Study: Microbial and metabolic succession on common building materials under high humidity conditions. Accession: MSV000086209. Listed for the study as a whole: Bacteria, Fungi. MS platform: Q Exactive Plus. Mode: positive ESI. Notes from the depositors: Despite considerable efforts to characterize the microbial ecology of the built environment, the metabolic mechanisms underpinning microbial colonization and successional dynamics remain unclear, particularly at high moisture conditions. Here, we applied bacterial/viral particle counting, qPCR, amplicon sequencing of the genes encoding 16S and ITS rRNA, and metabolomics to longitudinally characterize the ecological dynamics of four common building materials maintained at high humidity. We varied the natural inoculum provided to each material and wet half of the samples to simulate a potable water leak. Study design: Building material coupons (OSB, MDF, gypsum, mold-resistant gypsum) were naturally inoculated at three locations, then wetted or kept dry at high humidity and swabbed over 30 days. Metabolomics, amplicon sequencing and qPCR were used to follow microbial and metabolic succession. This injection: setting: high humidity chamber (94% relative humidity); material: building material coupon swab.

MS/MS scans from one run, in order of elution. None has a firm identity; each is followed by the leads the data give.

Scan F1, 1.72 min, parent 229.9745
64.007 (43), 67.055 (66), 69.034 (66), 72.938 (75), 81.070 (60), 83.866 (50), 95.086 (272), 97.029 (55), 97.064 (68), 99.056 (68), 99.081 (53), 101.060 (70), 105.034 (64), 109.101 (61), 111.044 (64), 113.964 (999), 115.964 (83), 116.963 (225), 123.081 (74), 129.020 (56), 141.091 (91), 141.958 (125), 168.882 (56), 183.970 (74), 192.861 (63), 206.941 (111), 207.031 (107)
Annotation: Reads as inorganic or metal-containing ion. Estimated probability 0.80.

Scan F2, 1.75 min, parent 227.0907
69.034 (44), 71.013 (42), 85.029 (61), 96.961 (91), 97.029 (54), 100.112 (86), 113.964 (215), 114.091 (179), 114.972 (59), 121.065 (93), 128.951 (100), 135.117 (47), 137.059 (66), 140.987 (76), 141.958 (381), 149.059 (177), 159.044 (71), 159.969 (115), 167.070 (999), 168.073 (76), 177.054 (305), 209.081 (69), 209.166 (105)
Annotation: Neutral losses: C2H4O2 to 167.070. Likely formula C11H14O5 ([M+H]+, ion C11H15O5+). This scan alone may not settle the call. Estimated probability 0.92.

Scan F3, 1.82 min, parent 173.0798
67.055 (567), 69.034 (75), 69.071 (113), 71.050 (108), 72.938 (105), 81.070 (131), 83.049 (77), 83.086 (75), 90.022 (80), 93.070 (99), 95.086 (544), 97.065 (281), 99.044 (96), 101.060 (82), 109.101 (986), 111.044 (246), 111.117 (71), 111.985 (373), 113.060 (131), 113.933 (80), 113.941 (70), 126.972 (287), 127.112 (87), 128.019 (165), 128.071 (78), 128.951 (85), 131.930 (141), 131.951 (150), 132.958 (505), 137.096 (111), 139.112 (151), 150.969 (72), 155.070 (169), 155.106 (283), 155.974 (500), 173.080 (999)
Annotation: Neutral losses: H2O to 155.070, C2H4O2 to 113.060. Ion formula probably C8H13O4+.

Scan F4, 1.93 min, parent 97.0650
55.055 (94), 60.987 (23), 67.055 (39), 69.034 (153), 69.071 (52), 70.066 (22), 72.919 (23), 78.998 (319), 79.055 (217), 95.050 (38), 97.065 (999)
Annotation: Neutral losses: H2O to 79.055, CO to 69.071, C2H4 to 69.034, C2H2O to 55.055. The ion is C6H9O+. This scan alone may not settle the call. Estimated probability 0.98.
Possible structures (probability): 2-cyclohexen-1-one, O=C1C=CCCC1 as [M+H]+: 0.09; 5-hexenoic acid, C=CCCCC(=O)O as [M+H-H2O]+: 0.03; something else: 0.88

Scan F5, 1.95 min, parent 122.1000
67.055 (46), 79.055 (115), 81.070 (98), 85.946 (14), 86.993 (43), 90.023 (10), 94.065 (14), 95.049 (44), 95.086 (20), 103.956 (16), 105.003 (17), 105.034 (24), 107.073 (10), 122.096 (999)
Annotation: Formula: undetermined. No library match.

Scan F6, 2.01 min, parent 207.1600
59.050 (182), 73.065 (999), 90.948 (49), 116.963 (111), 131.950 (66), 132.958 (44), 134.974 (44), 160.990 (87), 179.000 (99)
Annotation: Small ions: 73.065 C4H9O+, 59.050 C3H7O+. Formula: undetermined. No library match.

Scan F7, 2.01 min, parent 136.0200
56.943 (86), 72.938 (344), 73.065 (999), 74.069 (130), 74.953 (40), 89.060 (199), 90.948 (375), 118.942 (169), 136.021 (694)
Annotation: Formula: undetermined. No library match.

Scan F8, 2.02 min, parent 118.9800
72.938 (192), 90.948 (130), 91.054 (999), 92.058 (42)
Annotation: Neutral losses: C2H4 to 90.948, C2H6O to 72.938. Formula: undetermined. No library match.

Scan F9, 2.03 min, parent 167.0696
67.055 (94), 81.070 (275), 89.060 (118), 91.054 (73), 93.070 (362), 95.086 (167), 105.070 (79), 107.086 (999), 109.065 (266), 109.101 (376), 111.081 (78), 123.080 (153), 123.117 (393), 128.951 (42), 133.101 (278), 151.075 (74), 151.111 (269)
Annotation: Neutral losses: CO2 to 123.080, C2H2O3 to 93.070, C3H2O3 to 81.070. Fragment formulas: 93.070 C7H9+, 81.070 C6H9+. Likely formula C9H10O3 ([M+H]+, ion C9H11O3+). Estimated probability 0.76.

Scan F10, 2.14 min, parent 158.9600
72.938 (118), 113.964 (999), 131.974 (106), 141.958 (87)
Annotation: Reads as inorganic or metal-containing ion. Estimated probability 0.80.

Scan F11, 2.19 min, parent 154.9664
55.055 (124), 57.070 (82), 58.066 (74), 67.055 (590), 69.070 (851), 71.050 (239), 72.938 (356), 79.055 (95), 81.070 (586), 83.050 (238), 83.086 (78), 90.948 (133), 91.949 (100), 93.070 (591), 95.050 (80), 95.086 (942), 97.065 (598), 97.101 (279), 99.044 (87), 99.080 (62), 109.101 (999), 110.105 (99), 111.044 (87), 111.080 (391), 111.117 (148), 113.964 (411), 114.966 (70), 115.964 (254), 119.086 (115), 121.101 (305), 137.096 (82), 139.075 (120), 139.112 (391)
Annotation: Probably not a sample metabolite as such: iron adduct ion, FeC4H5NO2+. This scan alone may not settle the call. Estimated probability 0.90.

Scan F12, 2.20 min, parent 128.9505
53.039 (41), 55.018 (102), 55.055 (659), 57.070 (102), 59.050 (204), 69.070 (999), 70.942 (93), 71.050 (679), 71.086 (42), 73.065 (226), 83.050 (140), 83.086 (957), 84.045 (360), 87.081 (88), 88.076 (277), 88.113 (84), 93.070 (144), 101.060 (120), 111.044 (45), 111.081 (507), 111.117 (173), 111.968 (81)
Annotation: Formula: undetermined. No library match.

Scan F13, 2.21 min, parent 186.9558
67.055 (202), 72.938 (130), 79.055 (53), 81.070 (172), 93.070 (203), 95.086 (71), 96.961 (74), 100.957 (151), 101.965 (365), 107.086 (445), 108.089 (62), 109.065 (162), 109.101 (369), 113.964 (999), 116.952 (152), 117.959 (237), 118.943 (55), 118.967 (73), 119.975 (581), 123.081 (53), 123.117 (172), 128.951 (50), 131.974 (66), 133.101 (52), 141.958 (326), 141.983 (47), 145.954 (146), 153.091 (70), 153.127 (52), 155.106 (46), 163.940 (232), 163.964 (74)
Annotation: Reads as inorganic or metal-containing ion. Estimated probability 0.80.

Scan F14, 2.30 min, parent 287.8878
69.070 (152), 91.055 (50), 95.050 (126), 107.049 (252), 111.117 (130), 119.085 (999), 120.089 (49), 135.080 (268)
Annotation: Small ions: 69.070 C5H9+. Formula: undetermined. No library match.

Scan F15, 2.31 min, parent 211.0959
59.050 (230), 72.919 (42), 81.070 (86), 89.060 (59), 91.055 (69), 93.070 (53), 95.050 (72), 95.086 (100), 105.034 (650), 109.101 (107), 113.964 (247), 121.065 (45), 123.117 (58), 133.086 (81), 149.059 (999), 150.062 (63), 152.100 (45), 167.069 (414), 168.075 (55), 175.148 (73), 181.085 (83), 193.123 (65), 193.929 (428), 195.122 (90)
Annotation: Fragment formulas: 167.069 C9H11O3+, 149.059 C9H9O2+, 105.034 C7H5O+. [M+H]+ of C11H14O4; best candidate, uncertain: 2-(2-Hydroxyethoxy)ethyl benzoate, O=C(OCCOCCO)c1ccccc1. Estimated probability 0.58.
Possible structures for C11H14O4 [M+H]+ (probability): 2-(2-Hydroxyethoxy)ethyl benzoate, O=C(OCCOCCO)c1ccccc1: 0.58; something else: 0.42

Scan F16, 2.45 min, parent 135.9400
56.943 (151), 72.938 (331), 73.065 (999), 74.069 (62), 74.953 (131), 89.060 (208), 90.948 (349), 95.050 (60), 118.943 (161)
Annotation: Formula: undetermined. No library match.
